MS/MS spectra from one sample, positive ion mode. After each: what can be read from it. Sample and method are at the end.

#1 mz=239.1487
89.0602 999 C4H9O2+ (loss of C6H14O4)
133.0861 490 C6H13O3+ (loss of C4H10O3)
90.9771 236
69.9443 218
95.0861 209 C7H11+ (loss of C3H12O6)
57.0706 178 C4H9+ (loss of C6H14O6)
239.1477 141 C10H23O6+ (precursor)
67.0549 129 C5H7+ (loss of C5H16O6)
69.0705 117 C5H9+ (loss of C5H14O6)
71.0862 109 C5H11+ (loss of C5H12O6)
81.0702 95 C6H9+ (loss of C4H14O6)
149.0127 93
179.1431 55
83.0861 52 C6H11+ (loss of C4H12O6)
189.0052 48
97.1017 47 C7H13+ (loss of C3H10O6)
85.1016 46 C6H13+ (loss of C4H10O6)
117.9594 40
177.1124 39
95.0495 34
207.1338 31
151.0956 31
107.0859 30
131.0014 26
173.2026 25
96.0535 25
Best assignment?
[M+H]+ of C10H22O6; a weak lead is pentaethylene glycol, OCCOCCOCCOCCOCCO or something close to it. RT = 8.2 min.
Candidates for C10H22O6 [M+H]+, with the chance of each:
- pentaethylene glycol, OCCOCCOCCOCCOCCO: 0.47
- not listed: 0.53

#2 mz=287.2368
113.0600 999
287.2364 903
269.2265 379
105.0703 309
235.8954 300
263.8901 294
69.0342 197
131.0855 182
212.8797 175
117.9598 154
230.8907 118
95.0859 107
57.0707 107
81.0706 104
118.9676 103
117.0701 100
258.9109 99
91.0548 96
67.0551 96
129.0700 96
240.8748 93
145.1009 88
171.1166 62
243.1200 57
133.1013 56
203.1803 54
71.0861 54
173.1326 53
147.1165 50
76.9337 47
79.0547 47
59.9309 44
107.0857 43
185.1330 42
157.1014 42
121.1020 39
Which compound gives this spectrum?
Ion formula probably C20H31O+. RT = 8.2 min

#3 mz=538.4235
104.1073 999 C5H14NO+
538.4233 352 C28H61NO6P+ (precursor)
86.0969 288 C5H12N+
184.0733 189 C5H15NO4P+
124.9999 184 C2H6O4P+
60.0815 107 C3H10N+
71.0735 48
98.9845 33
57.0707 13
Which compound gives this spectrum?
C28H61NO6P+; most likely C28H60NO6P as [M+H]+. No structure assigned. Likely class: Glycerophospholipids. RT = 8.2 min

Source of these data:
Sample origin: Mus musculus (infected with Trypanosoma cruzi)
Instrument: Q Exactive
Treatment: carnitine
Method: polar C18, positive mode, Q Exactive
Extract: methanol (100%)
Latitude and longitude as deposited: 35.19 N, 97.44 W
Health: acute Chagas disease
Material: blood plasma
Data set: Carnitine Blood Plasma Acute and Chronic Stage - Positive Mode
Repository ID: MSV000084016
